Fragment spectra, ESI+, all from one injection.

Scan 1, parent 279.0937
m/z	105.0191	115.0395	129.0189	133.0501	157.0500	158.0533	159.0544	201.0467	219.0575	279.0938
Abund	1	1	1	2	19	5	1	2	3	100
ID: Best ion formula, uncertain: C18H16OP+. Retention time: 10.2 min.

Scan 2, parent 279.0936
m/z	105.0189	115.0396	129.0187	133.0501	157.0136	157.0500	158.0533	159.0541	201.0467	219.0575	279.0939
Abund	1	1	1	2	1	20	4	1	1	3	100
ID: Best ion formula, uncertain: C18H16OP+. Retention time: 9.8 min.

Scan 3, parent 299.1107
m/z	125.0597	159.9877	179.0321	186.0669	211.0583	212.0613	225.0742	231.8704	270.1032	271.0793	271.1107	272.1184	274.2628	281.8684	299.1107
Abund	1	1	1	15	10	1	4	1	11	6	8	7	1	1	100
assignment	C7H9O2+ (C5H11NaO5 lost)	-	C7H8NaO4+ (C5H12O3 lost)	-	C8H12NaO5+ (C4H8O2 lost)	-	C9H14NaO5+ (C3H6O2 lost)	-	-	C10H16NaO7+ (C2H4 lost)	-	-	-	-	C12H20NaO7+ (precursor)
ID: Tentatively Triethyl citrate, CCOC(=O)CC(O)(CC(=O)OCC)C(=O)OCC (C12H20O7, [M+Na]+). (p = 0.68). Retention time: 9.4 min.
Structure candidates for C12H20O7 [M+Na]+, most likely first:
Triethyl citrate, CCOC(=O)CC(O)(CC(=O)OCC)C(=O)OCC (0.68)
diethyl 3-hydroxy-3-(2-methoxyacetyl)pentanedioate, CCOC(=O)CC(O)(CC(=O)OCC)C(=O)COC (0.04)
2,5-diethoxy-3-ethoxycarbonyl-5-oxopentanoic acid, CCOC(=O)CC(C(=O)OCC)C(OCC)C(=O)O (0.04)
triethyl 1-hydroxypropane-1,2,3-tricarboxylate, CCOC(=O)CC(C(=O)OCC)C(O)C(=O)OCC (0.04)
not listed (0.20)

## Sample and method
Sample origin: Homo sapiens
Mass spectrometer: Q Exactive
Material: cultured cells
Dataset: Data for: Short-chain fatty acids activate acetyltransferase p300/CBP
